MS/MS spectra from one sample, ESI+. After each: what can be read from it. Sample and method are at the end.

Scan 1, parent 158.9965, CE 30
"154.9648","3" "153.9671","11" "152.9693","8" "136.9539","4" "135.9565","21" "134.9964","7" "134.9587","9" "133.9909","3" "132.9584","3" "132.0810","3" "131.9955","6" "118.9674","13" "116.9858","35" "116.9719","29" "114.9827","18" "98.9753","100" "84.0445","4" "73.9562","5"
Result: Reads as inorganic or metal-containing ion. The spectrum may be mixed. Eluted at 1.4 min.

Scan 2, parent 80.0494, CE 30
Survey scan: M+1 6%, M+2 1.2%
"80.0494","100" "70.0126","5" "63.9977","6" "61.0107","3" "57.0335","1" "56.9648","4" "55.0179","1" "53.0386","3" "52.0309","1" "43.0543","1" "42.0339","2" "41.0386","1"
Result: Best ion formula, uncertain: C5H6N+. This spectrum alone may not be enough to confirm it. Eluted at 0.8 min.

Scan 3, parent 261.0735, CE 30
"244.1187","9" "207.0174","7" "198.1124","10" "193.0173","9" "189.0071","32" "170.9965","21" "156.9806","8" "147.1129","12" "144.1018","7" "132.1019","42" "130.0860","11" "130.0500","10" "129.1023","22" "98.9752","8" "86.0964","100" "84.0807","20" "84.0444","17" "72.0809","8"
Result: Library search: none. Formula: undetermined. Low-mass fragments fit 144.1018 C7H14NO2+, 132.1019 C6H14NO2+, 130.0860 C6H12NO2+, 130.0500 C5H8NO3+, 129.1023 C6H13N2O+, 86.0964 C5H12N+, 84.0807 C5H10N+, 84.0444 C4H6NO+, 72.0809 C4H10N+. The spectrum may be mixed. Eluted at 0.8 min.

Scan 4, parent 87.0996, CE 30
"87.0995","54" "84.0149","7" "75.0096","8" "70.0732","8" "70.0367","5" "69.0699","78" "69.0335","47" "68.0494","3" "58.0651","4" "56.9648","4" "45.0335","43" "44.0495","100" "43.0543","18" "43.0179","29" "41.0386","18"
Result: Best ion formula, uncertain: C5H12N+. The selected precursor is its M+1 isotope peak. The spectrum may be mixed. Eluted at 0.6 min.

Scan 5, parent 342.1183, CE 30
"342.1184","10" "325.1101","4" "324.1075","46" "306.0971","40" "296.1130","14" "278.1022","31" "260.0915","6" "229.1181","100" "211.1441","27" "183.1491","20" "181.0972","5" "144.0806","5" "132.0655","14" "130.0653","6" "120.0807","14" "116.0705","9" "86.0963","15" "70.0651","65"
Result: Likely formula C15H19NO8 ([M+H]+, ion C15H20NO8+). The spectrum may be mixed. Eluted at 0.7 min.
Assigned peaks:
342.1184: precursor
324.1075: C15H18NO7+
306.0971: C15H16NO6+
296.1130: C14H18NO6+
278.1022: C14H16NO5+
260.0915: C14H14NO4+
144.0806: C10H10N+
132.0655: C5H10NO3+
130.0653: C9H8N+
120.0807: C8H10N+
116.0705: C5H10NO2+
86.0963: C5H12N+
70.0651: C4H8N+
Possible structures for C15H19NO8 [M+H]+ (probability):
14% O=C(O)C(Cc1ccccc1)NC(=O)C1OC(O)C(O)C(O)C1O (in silico)
86% none of these

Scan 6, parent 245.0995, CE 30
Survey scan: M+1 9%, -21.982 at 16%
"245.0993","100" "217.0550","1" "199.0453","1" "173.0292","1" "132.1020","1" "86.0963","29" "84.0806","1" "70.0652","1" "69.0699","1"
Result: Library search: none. Formula: undetermined. Low-mass fragments fit 86.0963 C5H12N+. Eluted at 0.8 min.

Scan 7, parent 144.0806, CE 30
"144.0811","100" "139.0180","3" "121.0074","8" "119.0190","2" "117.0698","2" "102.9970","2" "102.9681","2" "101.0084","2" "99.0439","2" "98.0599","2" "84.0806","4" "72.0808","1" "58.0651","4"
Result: Best ion formula, uncertain: C10H10N+. This spectrum alone may not be enough to confirm it. The spectrum may be mixed. Eluted at 0.9 min.

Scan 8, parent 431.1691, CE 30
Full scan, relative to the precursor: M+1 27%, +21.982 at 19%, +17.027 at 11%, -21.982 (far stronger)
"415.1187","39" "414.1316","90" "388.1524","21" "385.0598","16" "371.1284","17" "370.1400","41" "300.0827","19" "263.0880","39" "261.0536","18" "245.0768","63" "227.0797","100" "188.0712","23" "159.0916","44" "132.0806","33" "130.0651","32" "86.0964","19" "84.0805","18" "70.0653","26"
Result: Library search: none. Formula: undetermined. Low-mass fragments fit 159.0916 C10H11N2+, 132.0806 C9H10N+, 130.0651 C9H8N+, 86.0964 C5H12N+, 84.0805 C5H10N+, 70.0653 C4H8N+. Eluted at 1.0 min.

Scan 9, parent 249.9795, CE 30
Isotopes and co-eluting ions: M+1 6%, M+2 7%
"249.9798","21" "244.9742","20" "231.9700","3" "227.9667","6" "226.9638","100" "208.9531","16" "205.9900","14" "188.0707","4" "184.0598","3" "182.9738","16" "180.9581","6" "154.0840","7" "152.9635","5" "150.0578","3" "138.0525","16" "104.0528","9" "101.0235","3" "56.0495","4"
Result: Reads as metal adduct ion. Eluted at 1.1 min.

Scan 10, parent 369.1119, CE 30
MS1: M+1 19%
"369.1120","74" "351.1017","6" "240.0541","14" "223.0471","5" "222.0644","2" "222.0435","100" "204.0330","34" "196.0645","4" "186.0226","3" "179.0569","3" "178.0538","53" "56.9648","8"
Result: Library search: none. Candidate ion formulas, none certain: C16H21N2O6S+ (87% of fragment height). Eluted at 0.6 min.

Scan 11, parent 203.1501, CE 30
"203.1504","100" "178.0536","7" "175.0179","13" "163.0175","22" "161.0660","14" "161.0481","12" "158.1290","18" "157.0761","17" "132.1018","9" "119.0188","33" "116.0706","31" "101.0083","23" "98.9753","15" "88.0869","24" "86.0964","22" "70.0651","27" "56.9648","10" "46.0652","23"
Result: Best ion formula, uncertain: C8H19N4O2+. The spectrum may be mixed. Eluted at 0.7 min.

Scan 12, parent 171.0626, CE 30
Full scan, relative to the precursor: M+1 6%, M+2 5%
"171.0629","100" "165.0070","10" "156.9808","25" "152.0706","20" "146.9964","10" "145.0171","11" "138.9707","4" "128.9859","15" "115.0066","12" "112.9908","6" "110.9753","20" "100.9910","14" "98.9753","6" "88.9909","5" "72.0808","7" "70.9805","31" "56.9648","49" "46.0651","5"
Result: Best ion formula, uncertain: C11H8NO+. The selected precursor is its M+1 isotope peak. Eluted at 0.7 min.

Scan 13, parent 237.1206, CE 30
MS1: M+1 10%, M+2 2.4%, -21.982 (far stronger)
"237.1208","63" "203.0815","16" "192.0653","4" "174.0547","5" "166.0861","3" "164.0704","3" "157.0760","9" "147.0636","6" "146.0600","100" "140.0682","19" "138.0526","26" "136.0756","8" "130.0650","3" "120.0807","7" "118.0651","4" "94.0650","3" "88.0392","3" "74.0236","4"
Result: Likely Valylproline, CC(C)C(N)C(=O)N1CCCC1C(=O)O or a close isomer (C10H18N2O3, [M+Na]+). Likely class: Carboxylic acids and derivatives. Another ion of the same compound would help confirm this. Eluted at 0.6 min.
Assigned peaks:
237.1208: precursor
146.0600: C9H8NO+
140.0682: C5H11NNaO2+
138.0526: C5H9NNaO2+
136.0756: C8H10NO+
120.0807: C8H10N+
74.0236: C2H4NO2+

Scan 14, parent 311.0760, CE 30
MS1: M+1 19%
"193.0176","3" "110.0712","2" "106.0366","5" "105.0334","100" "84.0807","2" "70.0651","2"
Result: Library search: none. Candidate ion formulas, none certain: C11H17N2NaO5P+ (78% of fragment height). Eluted at 1.1 min.

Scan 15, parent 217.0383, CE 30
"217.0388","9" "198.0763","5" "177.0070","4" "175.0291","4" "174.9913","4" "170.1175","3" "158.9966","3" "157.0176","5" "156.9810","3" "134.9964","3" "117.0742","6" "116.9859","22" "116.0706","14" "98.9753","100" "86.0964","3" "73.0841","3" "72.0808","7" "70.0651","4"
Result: Probably not a sample metabolite as such: calcium adduct ion, CaC7H13O5+. The spectrum may be mixed. Eluted at 0.7 min.

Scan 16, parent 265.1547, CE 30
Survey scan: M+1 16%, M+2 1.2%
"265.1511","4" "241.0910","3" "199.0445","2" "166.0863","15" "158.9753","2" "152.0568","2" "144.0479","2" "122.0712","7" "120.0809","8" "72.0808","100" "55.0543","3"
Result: Likely Valylphenylalanine, CC(C)C(N)C(=O)NC(Cc1ccccc1)C(=O)O or a close isomer (C14H20N2O3, [M+H]+). Likely class: Carboxylic acids and derivatives. Eluted at 1.4 min.
Assigned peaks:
166.0863: C9H12NO2+
120.0809: C8H10N+
72.0808: C4H10N+
Possible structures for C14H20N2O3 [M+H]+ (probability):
75% Valylphenylalanine, CC(C)C(N)C(=O)NC(Cc1ccccc1)C(=O)O
25% none of these

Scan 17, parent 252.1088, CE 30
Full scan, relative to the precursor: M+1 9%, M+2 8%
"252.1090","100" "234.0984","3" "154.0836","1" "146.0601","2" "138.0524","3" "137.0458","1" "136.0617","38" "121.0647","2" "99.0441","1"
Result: Tentatively Deoxyadenosine, Nc1ncnc2c1ncn2C1CC(O)C(CO)O1 (C10H13N5O3, [M+H]+). Eluted at 0.6 min.
Assigned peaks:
252.1090: precursor
234.0984: C10H12N5O2+
136.0617: C5H6N5+
Possible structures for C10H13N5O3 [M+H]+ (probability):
54% Deoxyadenosine, Nc1ncnc2c1ncn2C1CC(O)C(CO)O1
5% 5'-deoxyadenosine, CC1OC(n2cnc3c(N)ncnc32)C(O)C1O
41% none of these

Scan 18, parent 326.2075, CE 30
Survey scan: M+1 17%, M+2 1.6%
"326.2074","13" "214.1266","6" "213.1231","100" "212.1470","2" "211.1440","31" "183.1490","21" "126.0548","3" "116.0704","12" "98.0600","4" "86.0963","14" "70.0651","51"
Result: [M+H]+ of C16H27N3O4; a weak lead is Ile-Pro-Pro, CCC(C)C(N)C(=O)N1CCCC1C(=O)N1CCCC1C(=O)O or something close to it. Likely class: Polypeptides. Eluted at 0.8 min.
Assigned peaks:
326.2074: precursor
213.1231: C10H17N2O3+
211.1440: C11H19N2O2+
183.1490: C10H19N2O+
116.0704: C5H10NO2+
98.0600: C5H8NO+
86.0963: C5H12N+
70.0651: C4H8N+
Possible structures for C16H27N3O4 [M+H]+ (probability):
56% Ile-Pro-Pro, CCC(C)C(N)C(=O)N1CCCC1C(=O)N1CCCC1C(=O)O
13% Leu-Pro-Pro, CC(C)CC(N)C(=O)N1CCCC1C(=O)N1CCCC1C(=O)O
31% none of these

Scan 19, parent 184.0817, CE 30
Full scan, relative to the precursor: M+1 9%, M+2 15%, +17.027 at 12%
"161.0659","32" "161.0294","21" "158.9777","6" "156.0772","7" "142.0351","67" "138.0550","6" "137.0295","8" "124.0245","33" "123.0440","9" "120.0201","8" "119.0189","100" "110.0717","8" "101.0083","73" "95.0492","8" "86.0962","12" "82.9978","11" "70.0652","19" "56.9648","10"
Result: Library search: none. Formula: undetermined. Losses from the precursor: C3H6 to 142.0351. Eluted at 1.2 min.

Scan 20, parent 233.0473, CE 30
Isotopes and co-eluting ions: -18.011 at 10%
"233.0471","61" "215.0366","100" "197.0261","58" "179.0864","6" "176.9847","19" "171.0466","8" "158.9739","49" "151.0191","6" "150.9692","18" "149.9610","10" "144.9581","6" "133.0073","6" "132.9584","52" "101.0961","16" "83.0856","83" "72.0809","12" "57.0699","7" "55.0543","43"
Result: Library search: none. Formula: undetermined. Losses from the precursor: H2O to 215.0366, 2 H2O to 197.0261, C4H8 to 176.9847. Low-mass fragments fit 83.0856 C6H11+, 57.0699 C4H9+, 55.0543 C4H7+. Eluted at 1.4 min.

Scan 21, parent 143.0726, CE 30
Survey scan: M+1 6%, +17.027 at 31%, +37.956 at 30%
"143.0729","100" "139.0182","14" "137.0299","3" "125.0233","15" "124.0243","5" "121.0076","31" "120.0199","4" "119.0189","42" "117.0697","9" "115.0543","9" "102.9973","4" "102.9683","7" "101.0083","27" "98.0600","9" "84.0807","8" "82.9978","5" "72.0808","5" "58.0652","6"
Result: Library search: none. Formula: undetermined. Low-mass fragments fit 115.0543 C9H7+. Eluted at 0.9 min.

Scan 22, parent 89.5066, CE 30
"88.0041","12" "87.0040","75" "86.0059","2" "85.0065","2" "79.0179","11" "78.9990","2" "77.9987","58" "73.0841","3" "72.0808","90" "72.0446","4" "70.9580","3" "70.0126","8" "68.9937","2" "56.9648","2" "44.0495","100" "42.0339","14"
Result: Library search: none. Formula: undetermined. The spectrum may be mixed. Eluted at 1.4 min.

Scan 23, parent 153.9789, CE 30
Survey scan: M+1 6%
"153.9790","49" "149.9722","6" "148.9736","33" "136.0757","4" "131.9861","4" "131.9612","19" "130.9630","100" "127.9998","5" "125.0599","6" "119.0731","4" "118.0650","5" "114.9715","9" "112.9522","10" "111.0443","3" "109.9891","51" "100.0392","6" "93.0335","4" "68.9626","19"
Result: Reads as inorganic or metal-containing ion. Eluted at 1.3 min.

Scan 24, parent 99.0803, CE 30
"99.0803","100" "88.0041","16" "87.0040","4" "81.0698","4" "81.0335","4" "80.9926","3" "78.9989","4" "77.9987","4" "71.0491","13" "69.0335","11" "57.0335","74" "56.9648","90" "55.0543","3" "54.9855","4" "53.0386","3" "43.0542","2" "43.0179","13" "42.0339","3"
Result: Likely formula C6H10O ([M+H]+, ion C6H11O+). The spectrum may be mixed. Eluted at 1.2 min.
Assigned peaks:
99.0803: precursor
81.0698: C6H9+
71.0491: C4H7O+
69.0335: C4H5O+
57.0335: C3H5O+
43.0179: C2H3O+

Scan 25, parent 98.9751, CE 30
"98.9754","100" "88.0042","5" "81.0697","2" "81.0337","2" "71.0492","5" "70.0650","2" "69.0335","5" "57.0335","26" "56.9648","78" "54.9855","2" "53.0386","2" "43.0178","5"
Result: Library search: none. Formula: undetermined. Losses from the precursor: C2H2O to 56.9648. The spectrum may be mixed. Eluted at 1.2 min.

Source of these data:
Organism or sample type: Medicago sativa (alfalfa silage)
Instrument: Thermo Orbitrap Exploris 120
Method: positive mode
Treatment: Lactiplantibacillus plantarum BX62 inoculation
Material: alfalfa silage
This injection: factor: BX62 inoculation; chromatography: Reversed phase; Phenomenex Kinetex HILIC (50 x 2.1 mm, 2.6 μm); sample source: BX62 Silage
Dataset: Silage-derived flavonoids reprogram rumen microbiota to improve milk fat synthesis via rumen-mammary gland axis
